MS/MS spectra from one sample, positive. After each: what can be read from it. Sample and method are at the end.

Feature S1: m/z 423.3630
strong (>30%): 423.3635 [precursor] 327.2685 [C23H35O+]
medium (5-30%): 339.2686 [C24H35O+] 219.1741 [C15H23O+] 217.1945 [C16H25+] 328.2729 121.0981 205.1963 [C15H25+] 205.1587 [C14H21O+] 193.1576 [C13H21O+]
What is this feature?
Likely formula C30H46O ([M+H]+, ion C30H47O+). Retention time: 6.0 min.

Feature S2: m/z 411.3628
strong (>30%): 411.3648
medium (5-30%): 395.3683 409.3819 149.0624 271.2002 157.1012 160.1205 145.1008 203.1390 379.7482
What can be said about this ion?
Tentative composition C29H47O+. This scan alone may not settle the call. Retention time: 6.3 min.

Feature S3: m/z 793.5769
strong (>30%): 175.1304 [C9H19O3+] 291.2154 [C15H31O5+] 108.0817 233.1751 [C12H25O4+] 262.1953 117.0875 145.1201 [C8H17O2+] 137.1039
medium (5-30%): 166.1265 204.1521
What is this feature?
Tentative composition C46H82O8P+. This ion alone may not settle the call. Retention time: 6.4 min.

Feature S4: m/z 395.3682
strong (>30%): 395.3682 [precursor]
medium (5-30%): 159.1150 [C12H15+] 145.0992 [C11H13+] 133.0989 [C10H13+] 147.1142
weak (<5%): 81.0654 173.1313 [C13H17+] 255.2099 [C19H27+] 213.1623 [C16H21+] 275.2724 [C20H35+]
Which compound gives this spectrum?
Tentative composition C29H47+. Likely class: Steroids and steroid derivatives. Retention time: 6.0 min.
Structure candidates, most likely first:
- Ikshusterol, CCC(CCC(C)C1CCC2C3C(O)C=C4CC(O)CCC4(C)C3CCC12C)C(C)C as [M+H-2H2O]+, p=0.19
- Stigmast-4-ene-3,6-diol, CCC(CCC(C)C1CCC2C3CC(O)C4=CC(O)CCC4(C)C3CCC12C)C(C)C as [M+H-2H2O]+, p=0.04
- CCC(CCC(C)C1CCC2C3C=CC4=CC=CCC4(C)C3CCC12C)C(C)C as [M+H]+, p=0.04
- not listed, p=0.73

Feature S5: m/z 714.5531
strong (>30%): 262.2532 [C18H32N+] 534.4877 [C34H64NO3+] 535.4916 696.5401 [C40H74NO8+] 697.5398 263.2597 516.4758 [C34H62NO2+] 517.4821 [C31H65O5+]
medium (5-30%): 280.2630 [C18H34NO+] 711.5378
Annotation?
Tentatively the lipid HexCer 34:2;O3 (C40H75NO9, [M+H]+). Retention time: 6.1 min.

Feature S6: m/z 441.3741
strong (>30%): 441.3731 [precursor]
medium (5-30%): 317.2470 [C21H33O2+] 231.2119 [C17H27+] 217.1944 [C16H25+] 223.1696 [C14H23O2+] 135.1131 95.0805 357.2771 [C24H37O2+] 205.1938 [C15H25+] 149.1311 [C11H17+]
Best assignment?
Tentative composition C30H49O2+. Retention time: 6.1 min.

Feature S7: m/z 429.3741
strong (>30%): 411.3628 [C29H47O+] 429.3716 [precursor] 393.3529 [C29H45+] 427.3589
medium (5-30%): 412.3637 427.3128 271.2115 109.0988 211.1447 137.1295
Which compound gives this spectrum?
Tentative composition C29H49O2+. Retention time: 6.0 min.

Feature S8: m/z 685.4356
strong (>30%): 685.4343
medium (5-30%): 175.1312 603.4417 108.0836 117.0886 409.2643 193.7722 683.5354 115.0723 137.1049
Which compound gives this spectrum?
Composition C42H63NaO4P+; not identified further. This ion alone may not settle the call. Retention time: 6.4 min.

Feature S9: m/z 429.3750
strong (>30%): 429.3725 [precursor] 411.3635 [C29H47O+] 393.3555
medium (5-30%): 271.2070 [C19H27O+] 111.1136 427.3462 427.2471 413.3667 253.1971 412.3723
Annotation?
Composition C29H49O2+; not identified further. This scan alone may not settle the call. Retention time: 6.0 min.

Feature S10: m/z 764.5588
strong (>30%): 175.1330 [C9H19O3+] 117.0892 [C6H13O2+] 233.1739 [C12H25O4+] 108.0824 166.1258 137.1040 115.0717
medium (5-30%): 291.2206 87.0383 204.1523
What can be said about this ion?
Likely the lipid HexCer 36:2;O3 (C42H79NO9, [M+Na]+). This ion alone may not settle the call. Retention time: 6.2 min.

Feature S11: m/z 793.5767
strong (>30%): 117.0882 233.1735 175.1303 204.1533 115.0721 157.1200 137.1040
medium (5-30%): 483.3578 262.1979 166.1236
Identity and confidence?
Tentative composition C46H82O8P+. This ion alone may not settle the call. Retention time: 6.3 min.

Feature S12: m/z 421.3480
strong (>30%): 421.3457 [precursor] 217.1584 [C15H21O+] 218.1612
medium (5-30%): 149.0175 191.1782 [C14H23+] 173.1325 [C13H17+] 217.2065 123.1123 95.0755 180.9868
What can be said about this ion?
Tentative composition C30H45O+. This scan alone may not settle the call. Retention time: 6.2 min.
Structure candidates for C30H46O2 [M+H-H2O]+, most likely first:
- CC(C)C1C(O)CC2(C)CCC3(C)C(=CCC4C5(C)C=CC(=O)C(C)(C)C5CCC43C)C12, p=0.10
- not listed, p=0.90

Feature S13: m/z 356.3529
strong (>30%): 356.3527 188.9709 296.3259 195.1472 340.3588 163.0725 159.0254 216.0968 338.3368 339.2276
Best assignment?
Tentative composition C22H46NO2+. Retention time: 6.0 min.

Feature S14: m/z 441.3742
strong (>30%): 441.3721 [precursor]
medium (5-30%): 231.2110 [C17H27+] 205.1951 [C15H25+] 245.2278 [C18H29+] 109.0973 97.0984 439.3458 237.1839 [C15H25O2+] 95.0832 107.0835 [C8H11+]
Best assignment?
Tentative composition C30H49O2+. Retention time: 6.1 min.

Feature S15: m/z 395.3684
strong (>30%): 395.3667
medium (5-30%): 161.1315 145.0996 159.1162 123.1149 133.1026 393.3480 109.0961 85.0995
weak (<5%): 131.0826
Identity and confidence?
Tentative composition C29H47+. Retention time: 6.0 min.

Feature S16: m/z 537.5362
strong (>30%): 282.2798 [C18H36NO+] 537.5366 [precursor] 299.3080 281.2964 [C18H37N2+]
medium (5-30%): 283.2859 300.3103 535.3906 535.3187 535.4354
weak (<5%): 534.3872
What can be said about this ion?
Tentatively N-[2-(hexadecanoylamino)ethyl]hexadecanamide, CCCCCCCCCCCCCCCC(=O)NCCNC(=O)CCCCCCCCCCCCCCC or a related isomer (C34H68N2O2, [M+H]+). Likely class: Fatty Acyls. This scan alone may not settle the call. Retention time: 6.0 min.
Structure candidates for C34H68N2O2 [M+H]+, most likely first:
- N-[2-(hexadecanoylamino)ethyl]hexadecanamide, CCCCCCCCCCCCCCCC(=O)NCCNC(=O)CCCCCCCCCCCCCCC, p=0.63
- not listed, p=0.37

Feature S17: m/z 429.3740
strong (>30%): 429.3736 [precursor]
medium (5-30%): 411.3631 [C29H47O+]
weak (<5%): 393.3573 412.3661 427.3571 253.1978 175.1096 [C12H15O+] 271.2027 [C19H27O+] 135.1139 229.1573 [C16H21O+]
Annotation?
Likely formula C29H48O2 ([M+H]+, ion C29H49O2+). Retention time: 6.1 min.
Structure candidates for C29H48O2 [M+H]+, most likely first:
- CCC(CCC(C)C1CCC2C3C(=O)C=C4CC(O)CCC4(C)C3CCC12C)C(C)C, p=0.12
- CCC(CCC(C)C1CCC2C3C(C=O)=C4CC(O)CCC4(C)C3CCC12C)C(C)C, p=0.08
- Stigmastane-3,6-dione, CCC(CCC(C)C1CCC2C3CC(=O)C4CC(=O)CCC4(C)C3CCC12C)C(C)C, p=0.04
- not listed, p=0.76

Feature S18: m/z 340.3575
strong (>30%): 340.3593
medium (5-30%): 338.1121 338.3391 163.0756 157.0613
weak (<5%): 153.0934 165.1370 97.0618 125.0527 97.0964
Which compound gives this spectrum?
Tentative composition C22H46NO+. This scan alone may not settle the call. Retention time: 6.3 min.

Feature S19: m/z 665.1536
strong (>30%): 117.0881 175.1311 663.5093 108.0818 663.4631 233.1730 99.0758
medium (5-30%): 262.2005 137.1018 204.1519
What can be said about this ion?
Small ions: 108.0818 C7H10N+. No confident formula. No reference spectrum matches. Retention time: 6.2 min.

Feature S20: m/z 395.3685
strong (>30%): 395.3680 [precursor]
medium (5-30%): 145.0991 [C11H13+] 159.1151 [C12H15+] 133.0984 147.1151 [C11H15+]
weak (<5%): 81.0651 173.1315 [C13H17+] 241.1943 [C18H25+] 255.2096 [C19H27+] 275.2736 [C20H35+]
What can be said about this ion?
Tentative composition C29H47+. Likely class: Steroids and steroid derivatives. Retention time: 6.0 min.
Structure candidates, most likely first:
- Ikshusterol, CCC(CCC(C)C1CCC2C3C(O)C=C4CC(O)CCC4(C)C3CCC12C)C(C)C as [M+H-2H2O]+, p=0.19
- Stigmast-4-ene-3,6-diol, CCC(CCC(C)C1CCC2C3CC(O)C4=CC(O)CCC4(C)C3CCC12C)C(C)C as [M+H-2H2O]+, p=0.04
- CCC(CCC(C)C1CCC2C3C=CC4=CC=CCC4(C)C3CCC12C)C(C)C as [M+H]+, p=0.04
- not listed, p=0.73

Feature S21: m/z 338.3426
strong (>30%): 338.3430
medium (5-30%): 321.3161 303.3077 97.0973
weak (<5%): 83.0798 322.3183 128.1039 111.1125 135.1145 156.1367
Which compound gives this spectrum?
Likely the lipid FA 22:1 amide (C22H43NO, [M+H]+). Retention time: 6.0 min.

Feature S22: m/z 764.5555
strong (>30%): 175.1326 [C9H19O3+] 233.1752 [C12H25O4+] 117.0882 204.1522 108.0831 115.0729 166.1257 137.1042 262.1939 99.0766
Identity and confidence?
Tentatively the lipid HexCer 36:2;O3 (C42H79NO9, [M+Na]+). This ion alone may not settle the call. Retention time: 6.2 min.

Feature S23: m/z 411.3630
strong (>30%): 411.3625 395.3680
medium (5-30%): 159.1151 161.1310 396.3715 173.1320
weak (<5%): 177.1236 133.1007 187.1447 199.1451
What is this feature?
Tentative composition C29H47O+. Retention time: 6.0 min.

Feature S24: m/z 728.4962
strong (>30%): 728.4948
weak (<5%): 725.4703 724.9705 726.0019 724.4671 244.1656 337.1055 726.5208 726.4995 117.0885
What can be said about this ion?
No confident formula. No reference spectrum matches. Retention time: 6.0 min.

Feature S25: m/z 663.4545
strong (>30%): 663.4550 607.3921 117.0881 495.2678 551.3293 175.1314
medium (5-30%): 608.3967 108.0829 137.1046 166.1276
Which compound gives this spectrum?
[M+H]+ of C42H63O4P; best candidate, uncertain: Tris(2,4-di-tert-butylphenyl)phosphate, CC(C)(C)c1ccc(OP(=O)(Oc2ccc(C(C)(C)C)cc2C(C)(C)C)Oc2ccc(C(C)(C)C)cc2C(C)(C)C)c(C(C)(C)C)c1. Retention time: 6.4 min.

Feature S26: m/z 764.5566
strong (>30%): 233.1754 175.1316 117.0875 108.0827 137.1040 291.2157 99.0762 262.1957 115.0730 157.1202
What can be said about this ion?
Tentative composition C42H79NNaO9+. This ion alone may not settle the call. Some main peaks are unassigned, so the spectrum may be mixed. Retention time: 6.2 min.

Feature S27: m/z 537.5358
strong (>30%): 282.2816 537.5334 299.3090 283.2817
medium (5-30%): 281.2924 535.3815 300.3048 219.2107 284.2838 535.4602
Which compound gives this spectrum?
Composition C34H69N2O2+; not identified further. This scan alone may not settle the call. Retention time: 6.0 min.

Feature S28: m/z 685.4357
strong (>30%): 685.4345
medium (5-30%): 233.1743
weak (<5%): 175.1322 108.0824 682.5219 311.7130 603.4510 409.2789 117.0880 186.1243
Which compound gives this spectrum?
Composition C42H63NaO4P+; not identified further. This ion alone may not settle the call. Retention time: 6.4 min.

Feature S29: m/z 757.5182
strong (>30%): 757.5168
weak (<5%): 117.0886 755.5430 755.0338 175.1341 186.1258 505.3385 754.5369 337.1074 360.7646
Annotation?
No confident formula. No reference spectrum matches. Retention time: 6.1 min.

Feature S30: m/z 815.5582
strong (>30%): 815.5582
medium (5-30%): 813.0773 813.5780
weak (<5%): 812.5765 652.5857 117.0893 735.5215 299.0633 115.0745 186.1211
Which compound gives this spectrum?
Tentative composition C46H81NaO8P+. This ion alone may not settle the call. Retention time: 6.4 min.

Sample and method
Source: Homo sapiens
Mass spectrometer: maXis
Study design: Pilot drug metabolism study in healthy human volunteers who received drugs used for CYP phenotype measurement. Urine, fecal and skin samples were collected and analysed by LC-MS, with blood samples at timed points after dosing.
Clinical group: healthy
Material: skin
Study: DrugMetabolism
Keywords: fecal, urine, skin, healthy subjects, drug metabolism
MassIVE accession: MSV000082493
